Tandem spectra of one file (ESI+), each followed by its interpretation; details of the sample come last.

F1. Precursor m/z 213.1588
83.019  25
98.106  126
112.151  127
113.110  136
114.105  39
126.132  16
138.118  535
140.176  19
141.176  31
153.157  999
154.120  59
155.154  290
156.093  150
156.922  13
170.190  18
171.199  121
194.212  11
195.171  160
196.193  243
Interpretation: The ion is C11H21N2O2+. This scan alone may not settle the call. Much of the strong signal is not assigned to this ion. tR 74.7 min.

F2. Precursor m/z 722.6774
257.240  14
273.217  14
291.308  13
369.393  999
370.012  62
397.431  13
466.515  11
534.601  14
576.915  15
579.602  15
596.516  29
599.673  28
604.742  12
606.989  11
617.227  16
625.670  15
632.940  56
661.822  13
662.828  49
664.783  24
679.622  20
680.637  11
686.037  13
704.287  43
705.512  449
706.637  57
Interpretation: Tentative composition C49H88NO2+. This scan alone may not settle the call. tR 74.4 min.

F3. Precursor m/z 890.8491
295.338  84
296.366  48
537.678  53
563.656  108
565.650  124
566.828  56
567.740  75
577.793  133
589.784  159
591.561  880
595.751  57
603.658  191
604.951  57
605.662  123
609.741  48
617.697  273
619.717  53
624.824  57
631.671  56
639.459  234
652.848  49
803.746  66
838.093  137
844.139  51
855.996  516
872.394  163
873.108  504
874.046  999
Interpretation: Tentative composition C57H112NO5+. tR 73.3 min.

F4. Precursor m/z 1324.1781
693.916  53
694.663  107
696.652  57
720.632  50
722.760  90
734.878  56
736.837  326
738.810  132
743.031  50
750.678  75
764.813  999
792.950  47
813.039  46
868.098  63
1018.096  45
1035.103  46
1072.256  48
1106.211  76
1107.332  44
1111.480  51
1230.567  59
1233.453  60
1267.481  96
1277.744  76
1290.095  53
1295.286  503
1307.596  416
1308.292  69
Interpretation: Tentative composition C90H156NaO4+. Another ion of the same compound would help confirm this. Much of the strong signal is not assigned to this ion. tR 73.6 min.

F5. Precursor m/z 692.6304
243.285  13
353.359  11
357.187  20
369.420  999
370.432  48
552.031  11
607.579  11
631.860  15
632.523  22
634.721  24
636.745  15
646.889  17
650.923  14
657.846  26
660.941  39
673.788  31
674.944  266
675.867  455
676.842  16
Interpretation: Tentative composition C47H82NO2+. This scan alone may not settle the call. Much of the strong signal is not assigned to this ion. tR 72.9 min.

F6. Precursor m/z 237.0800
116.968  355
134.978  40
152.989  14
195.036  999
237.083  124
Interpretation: Likely calcium adduct ion: CaC8H21O3S+. tR 74.2 min.

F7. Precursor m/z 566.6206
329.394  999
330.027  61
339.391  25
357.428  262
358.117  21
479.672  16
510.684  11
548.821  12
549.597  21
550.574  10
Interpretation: Tentative composition C38H80NO+. Much of the strong signal is not assigned to this ion. tR 73.5 min.

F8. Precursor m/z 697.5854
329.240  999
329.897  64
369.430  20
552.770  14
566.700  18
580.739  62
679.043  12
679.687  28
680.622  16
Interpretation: The ion is C47H78NaO2+. This scan alone may not settle the call. Much of the strong signal is not assigned to this ion. tR 73.1 min.

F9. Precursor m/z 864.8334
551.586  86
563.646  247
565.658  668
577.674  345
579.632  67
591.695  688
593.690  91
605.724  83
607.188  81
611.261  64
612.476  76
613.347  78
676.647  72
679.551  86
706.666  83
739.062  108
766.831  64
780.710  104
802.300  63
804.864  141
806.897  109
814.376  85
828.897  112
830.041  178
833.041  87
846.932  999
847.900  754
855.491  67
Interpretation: Tentative composition C55H110NO5+. This scan alone may not settle the call. tR 73.3 min.

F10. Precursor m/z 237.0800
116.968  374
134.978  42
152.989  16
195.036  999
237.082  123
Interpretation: Likely calcium adduct ion: CaC8H21O3S+. tR 73.2 min.

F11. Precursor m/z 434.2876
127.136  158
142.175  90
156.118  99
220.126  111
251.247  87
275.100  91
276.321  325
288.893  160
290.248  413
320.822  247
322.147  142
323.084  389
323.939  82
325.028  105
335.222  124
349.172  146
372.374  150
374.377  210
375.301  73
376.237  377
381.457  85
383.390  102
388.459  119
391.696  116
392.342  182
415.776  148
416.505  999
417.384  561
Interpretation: Tentative composition C25H40NO5+. Much of the strong signal is not assigned to this ion. tR 74.7 min.

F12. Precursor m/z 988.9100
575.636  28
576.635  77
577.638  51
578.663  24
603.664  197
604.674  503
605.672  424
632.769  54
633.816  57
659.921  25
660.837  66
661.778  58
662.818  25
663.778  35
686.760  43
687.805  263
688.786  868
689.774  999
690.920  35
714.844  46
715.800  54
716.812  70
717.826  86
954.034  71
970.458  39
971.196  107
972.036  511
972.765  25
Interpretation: Tentative composition C63H120NO6+. What was isolated is the M+2 isotope of that ion. tR 73.4 min.

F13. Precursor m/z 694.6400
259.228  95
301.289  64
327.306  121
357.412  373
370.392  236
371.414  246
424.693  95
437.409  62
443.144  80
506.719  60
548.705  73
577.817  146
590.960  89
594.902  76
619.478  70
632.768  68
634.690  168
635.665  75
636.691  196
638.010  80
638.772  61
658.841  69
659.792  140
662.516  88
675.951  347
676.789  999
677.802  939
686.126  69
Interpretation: Likely inorganic or metal-containing ion. tR 73.2 min.

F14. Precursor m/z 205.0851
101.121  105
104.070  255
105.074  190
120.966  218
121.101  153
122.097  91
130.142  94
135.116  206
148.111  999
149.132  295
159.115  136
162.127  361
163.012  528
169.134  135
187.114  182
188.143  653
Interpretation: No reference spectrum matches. Formula: undetermined. By mass alone: 121.101 C9H13+. tR 74.5 min.

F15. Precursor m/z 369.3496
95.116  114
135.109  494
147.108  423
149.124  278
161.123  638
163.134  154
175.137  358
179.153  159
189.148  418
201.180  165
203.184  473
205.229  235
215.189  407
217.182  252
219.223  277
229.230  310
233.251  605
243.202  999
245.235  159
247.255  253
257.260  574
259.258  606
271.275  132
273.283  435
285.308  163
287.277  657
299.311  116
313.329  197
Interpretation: The ion is C27H45+. This scan alone may not settle the call. Much of the strong signal is not assigned to this ion. tR 74.3 min.

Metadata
Species: Homo sapiens
Acquired on: LTQ Orbitrap Velos
This injection: method: lipidomics, positive mode, LTQ Orbitrap Velos, HSS T3 column; extract: MPLEx chloroform/methanol, organic phase; treatment: mock infection; time: 12 h; material: primary human airway epithelial cells
Data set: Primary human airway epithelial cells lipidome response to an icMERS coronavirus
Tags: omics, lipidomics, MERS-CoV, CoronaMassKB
